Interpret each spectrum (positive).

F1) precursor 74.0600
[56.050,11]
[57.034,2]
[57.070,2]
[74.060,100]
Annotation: Neutral losses: NH3 to 57.034, H2O to 56.050. Peaks explained: 57.034 C3H5O+, 56.050 C3H6N+. [M+H]+ of C3H7NO; best candidate, uncertain: Aminoacetone, CC(=O)CN. (p = 0.52). It comes off at 68 s.
Candidates for C3H7NO [M+H]+, with the chance of each: Aminoacetone, CC(=O)CN, p=0.52; other, p=0.48

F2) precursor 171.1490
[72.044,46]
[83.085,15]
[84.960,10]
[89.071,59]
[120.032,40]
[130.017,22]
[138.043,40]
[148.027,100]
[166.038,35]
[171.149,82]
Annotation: The ion is C9H19N2O+. This scan alone may not settle the call. Some main peaks are unassigned, so the spectrum may be mixed. It comes off at 69 s.

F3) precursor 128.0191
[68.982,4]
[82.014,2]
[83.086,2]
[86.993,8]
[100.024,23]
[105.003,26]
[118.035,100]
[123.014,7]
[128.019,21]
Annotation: Probably not a sample metabolite as such: magnesium adduct ion, MgC3H6NO3+. (p = 0.89). It comes off at 69 s.

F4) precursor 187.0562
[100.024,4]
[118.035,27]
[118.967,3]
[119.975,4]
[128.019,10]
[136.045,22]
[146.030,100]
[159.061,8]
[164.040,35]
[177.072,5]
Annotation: Probably not a sample metabolite as such: magnesium adduct ion, MgC5H11N2O4+. (p = 0.79). It comes off at 69 s.

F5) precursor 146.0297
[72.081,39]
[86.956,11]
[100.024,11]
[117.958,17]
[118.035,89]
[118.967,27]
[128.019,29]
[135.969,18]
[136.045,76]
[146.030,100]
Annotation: Neutral losses: H2O to 128.019, CO to 118.035, CH2O2 to 100.024, C3H9N to 86.956. It comes off at 69 s.

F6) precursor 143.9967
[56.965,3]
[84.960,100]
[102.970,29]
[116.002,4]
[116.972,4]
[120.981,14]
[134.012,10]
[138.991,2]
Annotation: Probably not a sample metabolite as such: calcium adduct ion, CaC4H5N2Na+. (p = 0.80). It comes off at 70 s.

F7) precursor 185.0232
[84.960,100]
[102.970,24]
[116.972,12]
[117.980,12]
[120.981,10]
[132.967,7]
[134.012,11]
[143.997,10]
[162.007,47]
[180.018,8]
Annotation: Probably not a sample metabolite as such: calcium adduct ion, CaC5H9N2O3+. (p = 0.93). It comes off at 70 s.

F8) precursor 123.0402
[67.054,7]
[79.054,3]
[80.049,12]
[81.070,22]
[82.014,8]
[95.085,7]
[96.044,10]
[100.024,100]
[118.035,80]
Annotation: Probably not a sample metabolite as such: magnesium adduct ion, MgC4H7N2O+. (p = 0.92). It comes off at 70 s.

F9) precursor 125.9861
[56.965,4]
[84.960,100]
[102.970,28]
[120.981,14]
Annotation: Probably not a sample metabolite as such: calcium adduct ion, CaC3H4NO2+. (p = 0.65). It comes off at 70 s.

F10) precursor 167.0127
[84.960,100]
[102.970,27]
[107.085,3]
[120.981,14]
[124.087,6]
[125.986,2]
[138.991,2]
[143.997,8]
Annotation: Likely inorganic or metal-containing ion. (p = 0.80). It comes off at 70 s.

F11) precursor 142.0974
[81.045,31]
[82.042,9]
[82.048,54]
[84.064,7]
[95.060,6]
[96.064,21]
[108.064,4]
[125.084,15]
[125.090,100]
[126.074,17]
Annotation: Ion formula probably C6H12N3O+. Some main peaks are unassigned, so the spectrum may be mixed. It comes off at 71 s.

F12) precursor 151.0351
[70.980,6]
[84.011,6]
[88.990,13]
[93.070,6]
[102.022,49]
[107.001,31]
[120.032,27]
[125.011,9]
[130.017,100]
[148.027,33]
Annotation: Not annotated. It comes off at 71 s.

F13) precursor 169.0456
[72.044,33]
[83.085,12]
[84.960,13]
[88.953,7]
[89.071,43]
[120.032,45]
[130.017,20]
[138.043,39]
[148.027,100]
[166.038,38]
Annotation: Probably not a sample metabolite as such: magnesium adduct ion, MgC5H9N2O3+. This scan alone may not settle the call. (p = 0.83). It comes off at 71 s.

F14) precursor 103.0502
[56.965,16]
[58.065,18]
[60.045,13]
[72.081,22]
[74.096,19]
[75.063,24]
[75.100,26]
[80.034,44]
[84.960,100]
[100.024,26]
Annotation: Neutral losses: HNCO to 60.045. Ion formula probably C3H7N2O2+. It comes off at 72 s.

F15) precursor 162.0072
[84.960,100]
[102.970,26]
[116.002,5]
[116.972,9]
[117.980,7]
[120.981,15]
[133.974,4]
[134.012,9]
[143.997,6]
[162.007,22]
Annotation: Likely inorganic or metal-containing ion. (p = 0.80). It comes off at 72 s.

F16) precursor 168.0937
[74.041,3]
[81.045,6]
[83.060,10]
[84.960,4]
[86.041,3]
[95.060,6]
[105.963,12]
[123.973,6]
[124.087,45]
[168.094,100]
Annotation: No annotation. It comes off at 72 s.

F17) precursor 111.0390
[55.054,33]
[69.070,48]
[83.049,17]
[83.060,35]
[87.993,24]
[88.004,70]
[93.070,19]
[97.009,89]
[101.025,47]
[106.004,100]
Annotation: Unassigned. It comes off at 72 s.

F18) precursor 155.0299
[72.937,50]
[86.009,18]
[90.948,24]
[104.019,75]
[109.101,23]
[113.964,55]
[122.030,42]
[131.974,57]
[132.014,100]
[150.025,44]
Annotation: Unknown. It comes off at 72 s.

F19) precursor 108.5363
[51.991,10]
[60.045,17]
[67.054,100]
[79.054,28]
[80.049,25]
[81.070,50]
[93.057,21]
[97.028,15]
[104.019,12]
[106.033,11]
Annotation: No confident match or formula. It comes off at 73 s.

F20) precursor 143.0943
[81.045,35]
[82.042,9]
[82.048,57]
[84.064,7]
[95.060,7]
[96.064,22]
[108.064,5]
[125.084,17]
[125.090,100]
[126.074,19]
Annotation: Neutral losses: H2O to 125.084. Fragments with one fitting formula: 95.060 C5H7N2+, 81.045 C4H5N2+. It comes off at 73 s.

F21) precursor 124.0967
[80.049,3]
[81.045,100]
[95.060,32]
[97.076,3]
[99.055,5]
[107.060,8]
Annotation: Unassigned. It comes off at 74 s.

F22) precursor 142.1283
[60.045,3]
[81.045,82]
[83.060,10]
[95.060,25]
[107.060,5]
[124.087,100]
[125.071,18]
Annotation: Not annotated. It comes off at 74 s.

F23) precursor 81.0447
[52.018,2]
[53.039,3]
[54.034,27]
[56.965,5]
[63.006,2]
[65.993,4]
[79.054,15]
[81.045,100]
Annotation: Neutral losses: HCN to 54.034. Assigned ions: 54.034 C3H4N+, 52.018 C3H2N+. Ion C4H5N2+, likely [M+H]+ of C4H4N2; structure open. It comes off at 74 s.

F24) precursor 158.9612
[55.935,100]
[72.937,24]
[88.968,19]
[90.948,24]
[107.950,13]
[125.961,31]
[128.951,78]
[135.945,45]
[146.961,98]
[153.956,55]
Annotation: Likely inorganic or metal-containing ion. (p = 0.80). It comes off at 74 s.

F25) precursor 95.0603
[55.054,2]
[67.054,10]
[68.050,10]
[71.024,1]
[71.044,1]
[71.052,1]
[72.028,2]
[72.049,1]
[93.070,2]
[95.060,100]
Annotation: Neutral losses: HCN to 68.050. Ion C5H7N2+, likely [M+H]+ of C5H6N2; structure open. It comes off at 75 s.

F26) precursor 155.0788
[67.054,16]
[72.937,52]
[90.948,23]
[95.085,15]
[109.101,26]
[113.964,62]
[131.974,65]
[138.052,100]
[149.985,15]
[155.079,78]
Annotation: Neutral losses: NH3 to 138.052. The ion is C5H12N2NaO2+. Another ion of the same compound would help confirm this. Some main peaks are unassigned, so the spectrum may be mixed. It comes off at 76 s.

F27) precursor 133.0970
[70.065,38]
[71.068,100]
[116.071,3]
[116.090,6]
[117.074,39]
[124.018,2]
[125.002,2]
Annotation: Ion C5H13N2O2+, likely [M+H]+ of C5H12N2O2; structure open. Some main peaks are unassigned, so the spectrum may be mixed. It comes off at 76 s.

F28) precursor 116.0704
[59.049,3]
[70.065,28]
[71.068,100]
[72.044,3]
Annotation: Neutral losses: CH2O2 to 70.065. Ion C5H10NO2+, likely [M+H]+ of C5H9NO2; structure open. Some main peaks are unassigned, so the spectrum may be mixed. It comes off at 76 s.

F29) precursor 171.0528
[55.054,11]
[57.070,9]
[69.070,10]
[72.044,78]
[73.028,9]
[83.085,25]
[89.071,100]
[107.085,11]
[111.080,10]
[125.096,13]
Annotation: Ion C5H12KN2O2+, likely [M+K]+ of C5H12N2O2; structure open. Likely class: Carboxylic acids and derivatives. Another ion of the same compound would help confirm this. (p = 0.73). It comes off at 77 s.

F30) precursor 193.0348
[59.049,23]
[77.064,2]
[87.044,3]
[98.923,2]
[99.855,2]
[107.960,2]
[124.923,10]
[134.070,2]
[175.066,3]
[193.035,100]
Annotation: Fragments with one fitting formula: 87.044 C4H7O2+, 59.049 C3H7O+. It comes off at 77 s.

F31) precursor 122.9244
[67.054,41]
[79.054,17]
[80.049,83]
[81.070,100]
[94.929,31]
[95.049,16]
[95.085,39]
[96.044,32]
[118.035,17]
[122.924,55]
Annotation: Neutral losses: CO to 94.929. It comes off at 77 s.

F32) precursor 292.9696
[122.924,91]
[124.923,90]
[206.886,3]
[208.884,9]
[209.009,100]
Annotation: Likely inorganic or metal-containing ion. (p = 0.80). It comes off at 78 s.

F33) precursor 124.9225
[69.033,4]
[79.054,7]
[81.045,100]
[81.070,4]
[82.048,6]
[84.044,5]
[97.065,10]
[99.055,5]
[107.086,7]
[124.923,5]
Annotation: Unassigned. It comes off at 78 s.

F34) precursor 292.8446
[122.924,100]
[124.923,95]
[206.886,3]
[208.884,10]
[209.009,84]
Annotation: Likely inorganic or metal-containing ion. (p = 0.80). It comes off at 79 s.

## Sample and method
Organism or sample type: Komagataella phaffii
Acquired on: Q Exactive HF
Method: reverse phase, positive mode, DDA, Q Exactive HF
Project: Komagataella phaffii metabolites RP ACN
